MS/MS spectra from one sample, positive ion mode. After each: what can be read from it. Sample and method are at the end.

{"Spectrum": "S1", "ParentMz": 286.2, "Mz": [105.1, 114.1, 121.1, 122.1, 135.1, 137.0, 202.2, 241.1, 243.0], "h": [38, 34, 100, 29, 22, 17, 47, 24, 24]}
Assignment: [M+H]+ of C17H23N3O; best candidate, uncertain: Mepyramine, COc1ccc(CN(CCN(C)C)c2ccccn2)cc1. RT 2.7 min.

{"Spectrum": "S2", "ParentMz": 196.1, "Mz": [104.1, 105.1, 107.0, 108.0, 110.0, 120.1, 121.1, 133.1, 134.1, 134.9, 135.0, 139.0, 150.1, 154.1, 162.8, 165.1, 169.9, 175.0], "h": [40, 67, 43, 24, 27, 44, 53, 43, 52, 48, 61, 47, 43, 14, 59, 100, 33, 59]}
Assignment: Ion formula probably C11H18NO2+. RT 2.8 min.

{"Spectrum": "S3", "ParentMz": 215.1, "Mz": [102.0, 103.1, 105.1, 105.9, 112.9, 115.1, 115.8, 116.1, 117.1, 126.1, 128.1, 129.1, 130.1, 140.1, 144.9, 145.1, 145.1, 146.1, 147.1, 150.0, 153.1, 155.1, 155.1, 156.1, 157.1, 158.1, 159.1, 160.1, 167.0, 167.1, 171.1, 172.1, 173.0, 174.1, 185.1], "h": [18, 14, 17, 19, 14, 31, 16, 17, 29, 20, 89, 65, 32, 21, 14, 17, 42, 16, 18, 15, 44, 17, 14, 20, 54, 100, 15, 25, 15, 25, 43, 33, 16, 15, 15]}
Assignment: Ion formula probably C15H19O+. Confidence 0.82. RT 3.0 min.

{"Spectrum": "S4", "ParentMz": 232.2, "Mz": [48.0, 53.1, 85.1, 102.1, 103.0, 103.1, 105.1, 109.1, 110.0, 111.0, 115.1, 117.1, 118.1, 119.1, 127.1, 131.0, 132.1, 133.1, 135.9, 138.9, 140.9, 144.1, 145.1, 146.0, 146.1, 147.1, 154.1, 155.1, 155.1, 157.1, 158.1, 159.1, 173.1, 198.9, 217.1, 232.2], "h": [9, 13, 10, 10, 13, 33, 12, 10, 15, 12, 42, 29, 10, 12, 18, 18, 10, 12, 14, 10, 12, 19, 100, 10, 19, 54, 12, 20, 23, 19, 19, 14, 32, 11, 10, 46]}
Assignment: Ion formula probably C15H22NO+. RT 3.0 min.

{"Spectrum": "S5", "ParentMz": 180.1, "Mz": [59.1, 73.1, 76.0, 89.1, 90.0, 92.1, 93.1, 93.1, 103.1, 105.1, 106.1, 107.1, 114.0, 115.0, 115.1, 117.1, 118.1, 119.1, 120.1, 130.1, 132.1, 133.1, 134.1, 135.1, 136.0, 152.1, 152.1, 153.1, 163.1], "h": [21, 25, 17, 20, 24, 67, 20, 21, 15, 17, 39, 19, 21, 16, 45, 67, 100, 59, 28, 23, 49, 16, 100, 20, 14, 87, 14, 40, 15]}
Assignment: Ion C10H14NO2+, likely [M+H]+ of C10H13NO2; structure open. Confidence 0.94. RT 3.0 min.
Structure candidates for C10H13NO2 [M+H]+, most likely first: fusaric acid, CCCCc1ccc(C(=O)O)nc1 (44%); not listed (56%)

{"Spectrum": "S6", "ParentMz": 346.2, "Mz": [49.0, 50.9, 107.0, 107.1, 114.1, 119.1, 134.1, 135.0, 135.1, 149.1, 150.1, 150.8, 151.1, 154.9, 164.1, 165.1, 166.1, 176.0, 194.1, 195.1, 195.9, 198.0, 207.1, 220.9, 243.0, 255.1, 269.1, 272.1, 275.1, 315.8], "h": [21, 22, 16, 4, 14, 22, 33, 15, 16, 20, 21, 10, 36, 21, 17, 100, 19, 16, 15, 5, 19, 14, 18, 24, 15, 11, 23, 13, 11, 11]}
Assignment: Composition C20H28NO4+; not identified further. RT 3.4 min.

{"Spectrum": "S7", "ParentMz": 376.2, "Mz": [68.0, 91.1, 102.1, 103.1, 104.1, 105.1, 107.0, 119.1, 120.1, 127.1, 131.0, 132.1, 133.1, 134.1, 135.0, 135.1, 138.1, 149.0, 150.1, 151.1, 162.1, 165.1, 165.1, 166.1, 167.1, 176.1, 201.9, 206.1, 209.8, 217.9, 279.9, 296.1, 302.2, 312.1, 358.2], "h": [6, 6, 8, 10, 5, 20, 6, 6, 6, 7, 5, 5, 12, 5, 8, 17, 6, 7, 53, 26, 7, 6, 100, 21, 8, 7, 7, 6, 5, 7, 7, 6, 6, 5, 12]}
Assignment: Ion C21H30NO5+, likely [M+H]+ of C21H29NO5; structure open. Confidence 0.88. RT 3.5 min.

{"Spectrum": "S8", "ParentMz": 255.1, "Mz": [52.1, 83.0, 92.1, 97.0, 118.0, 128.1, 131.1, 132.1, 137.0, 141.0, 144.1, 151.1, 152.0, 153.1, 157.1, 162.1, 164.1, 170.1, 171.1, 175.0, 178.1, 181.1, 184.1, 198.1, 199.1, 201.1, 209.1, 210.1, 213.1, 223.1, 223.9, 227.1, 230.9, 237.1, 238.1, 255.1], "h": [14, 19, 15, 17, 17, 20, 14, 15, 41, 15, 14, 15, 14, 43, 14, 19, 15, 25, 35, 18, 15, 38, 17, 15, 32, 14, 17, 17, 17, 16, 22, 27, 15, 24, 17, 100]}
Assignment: Ion formula probably C15H11O4+. RT 3.8 min.

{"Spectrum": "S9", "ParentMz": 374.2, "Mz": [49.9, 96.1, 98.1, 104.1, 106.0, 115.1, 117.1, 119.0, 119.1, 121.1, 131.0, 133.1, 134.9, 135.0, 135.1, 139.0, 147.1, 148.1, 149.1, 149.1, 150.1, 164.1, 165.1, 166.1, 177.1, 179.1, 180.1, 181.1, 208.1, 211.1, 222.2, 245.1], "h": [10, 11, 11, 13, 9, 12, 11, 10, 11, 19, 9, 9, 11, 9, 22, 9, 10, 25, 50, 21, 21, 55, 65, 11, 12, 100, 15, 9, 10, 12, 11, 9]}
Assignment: Ion formula probably C22H32NO4+. Confidence 0.80. RT 3.9 min.

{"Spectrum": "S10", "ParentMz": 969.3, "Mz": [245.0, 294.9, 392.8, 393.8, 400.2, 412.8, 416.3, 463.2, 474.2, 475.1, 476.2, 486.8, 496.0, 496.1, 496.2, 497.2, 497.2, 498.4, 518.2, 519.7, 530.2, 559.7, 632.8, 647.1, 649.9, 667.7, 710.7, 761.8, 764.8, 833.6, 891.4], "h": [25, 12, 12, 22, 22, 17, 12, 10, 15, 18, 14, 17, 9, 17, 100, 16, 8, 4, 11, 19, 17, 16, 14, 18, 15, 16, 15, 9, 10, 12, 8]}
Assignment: [2M+Na]+ of C28H27NO4S, probably raloxifene, O=C(c1ccc(OCCN2CCCCC2)cc1)c1c(-c2ccc(O)cc2)sc2cc(O)ccc12. Another ion of the same compound would help confirm this. Confidence 0.75. RT 4.0 min.

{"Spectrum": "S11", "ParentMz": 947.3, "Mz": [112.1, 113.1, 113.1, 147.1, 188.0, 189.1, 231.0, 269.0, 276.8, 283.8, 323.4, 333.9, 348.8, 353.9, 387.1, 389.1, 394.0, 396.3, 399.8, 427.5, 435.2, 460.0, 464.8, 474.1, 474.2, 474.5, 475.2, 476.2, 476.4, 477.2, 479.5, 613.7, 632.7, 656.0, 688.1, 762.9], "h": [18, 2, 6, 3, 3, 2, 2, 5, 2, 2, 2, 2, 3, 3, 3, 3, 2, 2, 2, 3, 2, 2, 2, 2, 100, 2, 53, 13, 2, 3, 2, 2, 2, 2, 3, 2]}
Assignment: Tentatively raloxifene, O=C(c1ccc(OCCN2CCCCC2)cc1)c1c(-c2ccc(O)cc2)sc2cc(O)ccc12 or a related isomer (C28H27NO4S, [2M+H]+). Another ion of the same compound would help confirm this. Confidence 0.59. RT 4.0 min.

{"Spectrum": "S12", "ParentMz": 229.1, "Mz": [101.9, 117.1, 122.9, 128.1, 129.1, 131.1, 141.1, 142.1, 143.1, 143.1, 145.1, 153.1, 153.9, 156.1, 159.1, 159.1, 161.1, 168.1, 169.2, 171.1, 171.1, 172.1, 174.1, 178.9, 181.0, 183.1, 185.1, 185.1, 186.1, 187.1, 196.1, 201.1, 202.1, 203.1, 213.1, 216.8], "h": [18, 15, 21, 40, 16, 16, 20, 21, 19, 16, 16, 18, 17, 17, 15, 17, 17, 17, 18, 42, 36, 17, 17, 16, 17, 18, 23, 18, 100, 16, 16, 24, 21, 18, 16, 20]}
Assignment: Ion formula probably C15H17O2+. RT 5.1 min.

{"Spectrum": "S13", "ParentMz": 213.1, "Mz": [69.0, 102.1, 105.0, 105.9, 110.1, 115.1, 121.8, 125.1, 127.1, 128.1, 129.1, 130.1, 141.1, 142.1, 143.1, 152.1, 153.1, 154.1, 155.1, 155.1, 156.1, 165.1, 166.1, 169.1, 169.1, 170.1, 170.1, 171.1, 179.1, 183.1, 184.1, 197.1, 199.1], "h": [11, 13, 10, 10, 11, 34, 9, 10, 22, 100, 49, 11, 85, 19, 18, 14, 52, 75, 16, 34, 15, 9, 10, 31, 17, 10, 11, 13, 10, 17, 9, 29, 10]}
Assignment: Ion formula probably C15H17O+. Confidence 0.84. RT 5.5 min.

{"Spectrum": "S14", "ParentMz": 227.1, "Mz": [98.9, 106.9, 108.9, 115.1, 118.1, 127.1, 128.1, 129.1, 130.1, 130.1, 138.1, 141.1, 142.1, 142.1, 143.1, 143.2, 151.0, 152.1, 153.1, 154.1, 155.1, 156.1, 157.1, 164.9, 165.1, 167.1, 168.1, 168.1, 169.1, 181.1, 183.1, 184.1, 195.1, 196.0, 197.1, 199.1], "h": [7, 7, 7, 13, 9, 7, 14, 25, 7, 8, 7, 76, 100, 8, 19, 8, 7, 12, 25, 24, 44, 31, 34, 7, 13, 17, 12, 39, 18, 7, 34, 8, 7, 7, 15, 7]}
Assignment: Ion formula probably C16H19O+. Confidence 0.75. RT 5.6 min.

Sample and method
Acquired on: maXis
Study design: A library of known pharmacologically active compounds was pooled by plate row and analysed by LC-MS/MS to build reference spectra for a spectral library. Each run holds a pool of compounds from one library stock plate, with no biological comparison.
Sample metadata: extract: methanol; dose: 10 µM; run type: standard
Title: NIH Pharmacologically Active Library
Repository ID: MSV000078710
